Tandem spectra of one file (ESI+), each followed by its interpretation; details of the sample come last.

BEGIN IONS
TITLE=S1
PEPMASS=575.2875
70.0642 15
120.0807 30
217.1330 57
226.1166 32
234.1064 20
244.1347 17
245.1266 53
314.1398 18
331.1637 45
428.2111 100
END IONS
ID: Tentatively NC(=O)CCC(NC(=O)C1CCCN1C(=O)C1CCCN1C(=O)C(N)Cc1ccccc1)C(=O)NC(CO)C(=O)O or a related isomer (C27H38N6O8, [M+H]+). Likely class: Polypeptides. A better scan would help confirm this. RT 2.0 min.
Possible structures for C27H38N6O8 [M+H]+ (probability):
- NC(=O)CCC(NC(=O)C1CCCN1C(=O)C1CCCN1C(=O)C(N)Cc1ccccc1)C(=O)NC(CO)C(=O)O (0.65)
- none of these (0.35)
Peaks:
- 244.1347 C15H18NO2+
- 234.1064 C8H16N3O5+
- 217.1330 C13H17N2O+
- 120.0807 C8H10N+
- 70.0642 C4H8N+

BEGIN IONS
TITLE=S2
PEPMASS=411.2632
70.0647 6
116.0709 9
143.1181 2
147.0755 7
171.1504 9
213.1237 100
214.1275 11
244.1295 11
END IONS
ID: [M+H]+ of C20H34N4O5; probably CC(C)C(N)C(=O)NC(C(=O)N1CCCC1C(=O)N1CCCC1C(=O)O)C(C)C or a near isomer. Likely class: Polypeptides. RT 2.1 min.
Possible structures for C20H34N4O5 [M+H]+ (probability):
- CC(C)C(N)C(=O)NC(C(=O)N1CCCC1C(=O)N1CCCC1C(=O)O)C(C)C (0.70)
- none of these (0.30)
Peaks:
- 244.1295 C10H18N3O4+
- 213.1237 C10H17N2O3+
- 171.1504 C9H19N2O+
- 147.0755 C5H11N2O3+
- 116.0709 C5H10NO2+
- 70.0647 C4H8N+

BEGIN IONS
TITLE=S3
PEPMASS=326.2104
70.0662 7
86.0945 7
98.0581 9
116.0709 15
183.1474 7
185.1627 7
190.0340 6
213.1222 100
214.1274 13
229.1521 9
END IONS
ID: Best ion formula, uncertain: C16H28N3O4+. A better scan would help confirm this. RT 2.1 min.
Possible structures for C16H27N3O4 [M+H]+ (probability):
- Ile-Pro-Pro, CCC(C)C(N)C(=O)N1CCCC1C(=O)N1CCCC1C(=O)O (0.25)
- Leu-Pro-Pro, CC(C)CC(N)C(=O)N1CCCC1C(=O)N1CCCC1C(=O)O (0.23)
- none of these (0.52)
Peaks:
- 229.1521 C11H21N2O3+ (C5H7NO lost)
- 213.1222 C10H17N2O3+
- 185.1627 C10H21N2O+
- 183.1474 C10H19N2O+
- 116.0709 C5H10NO2+
- 98.0581 C5H8NO+
- 86.0945 C5H12N+
- 70.0662 C4H8N+

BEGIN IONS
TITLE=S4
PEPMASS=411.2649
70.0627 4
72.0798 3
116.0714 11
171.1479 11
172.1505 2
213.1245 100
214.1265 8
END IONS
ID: [M+H]+ of C20H34N4O5; probably CC(C)C(N)C(=O)NC(C(=O)N1CCCC1C(=O)N1CCCC1C(=O)O)C(C)C or a near isomer. Likely class: Polypeptides. RT 2.1 min.
Possible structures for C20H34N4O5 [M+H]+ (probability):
- CC(C)C(N)C(=O)NC(C(=O)N1CCCC1C(=O)N1CCCC1C(=O)O)C(C)C (0.78)
- none of these (0.22)
Peaks:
- 213.1245 C10H17N2O3+
- 171.1479 C9H19N2O+
- 116.0714 C5H10NO2+

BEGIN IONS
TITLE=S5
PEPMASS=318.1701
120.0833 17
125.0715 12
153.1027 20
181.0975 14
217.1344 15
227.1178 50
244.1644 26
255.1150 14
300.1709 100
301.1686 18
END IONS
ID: Best ion formula, uncertain: C18H24NO4+. A better scan would help confirm this. Some main peaks are unassigned, so the spectrum may be mixed. RT 2.1 min.

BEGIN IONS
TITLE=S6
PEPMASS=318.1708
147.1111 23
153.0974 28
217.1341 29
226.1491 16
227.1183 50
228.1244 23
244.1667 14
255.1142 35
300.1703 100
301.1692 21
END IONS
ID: Best ion formula, uncertain: C18H24NO4+. A better scan would help confirm this. Some main peaks are unassigned, so the spectrum may be mixed. RT 2.1 min.

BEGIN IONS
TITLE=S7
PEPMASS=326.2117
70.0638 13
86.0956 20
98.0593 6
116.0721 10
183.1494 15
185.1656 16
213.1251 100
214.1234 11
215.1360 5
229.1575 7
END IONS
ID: Best ion formula, uncertain: C16H28N3O4+. A better scan would help confirm this. RT 2.1 min.
Possible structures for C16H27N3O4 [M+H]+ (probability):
- Ile-Pro-Pro, CCC(C)C(N)C(=O)N1CCCC1C(=O)N1CCCC1C(=O)O (0.19)
- Leu-Pro-Pro, CC(C)CC(N)C(=O)N1CCCC1C(=O)N1CCCC1C(=O)O (0.18)
- none of these (0.63)
Peaks:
- 214.1234 C14H16NO+
- 185.1656 C10H21N2O+
- 183.1494 C10H19N2O+
- 116.0721 C5H10NO2+
- 98.0593 C5H8NO+
- 86.0956 C5H12N+
- 70.0638 C4H8N+

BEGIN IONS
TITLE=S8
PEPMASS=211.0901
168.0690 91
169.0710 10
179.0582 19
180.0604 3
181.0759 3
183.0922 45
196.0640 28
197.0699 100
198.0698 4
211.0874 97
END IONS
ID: [M+H]+ of C13H10N2O; best candidate, uncertain: Pyocyanin, C[n+]1c2ccccc2nc2c([O-])cccc21. Likely class: Diazanaphthalenes. RT 2.2 min.
Possible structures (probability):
- Pyocyanin, C[n+]1c2ccccc2nc2c([O-])cccc21 as [M+H]+ (0.52)
- C[n+]1c2ccccc2nc2cc(O)ccc21 as [M]+ (0.05)
- none of these (0.43)
Peaks:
- 211.0874 C13H11N2O+ precursor
- 197.0699 C12H9N2O+ (CH2 lost)
- 183.0922 C12H11N2+ (CO lost)
- 179.0582 C12H7N2+ (CH4O lost)

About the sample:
Sample origin: Pseudomonas aeruginosa
Mass spectrometer: microTOF LC
Preparation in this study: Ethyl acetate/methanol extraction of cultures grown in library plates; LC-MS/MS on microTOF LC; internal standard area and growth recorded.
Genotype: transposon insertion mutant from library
Strain: PA14
Extract: ethyl acetate/methanol
Title: P aeruginosa PA14 transposon library ethyl acetate/methanol extractions
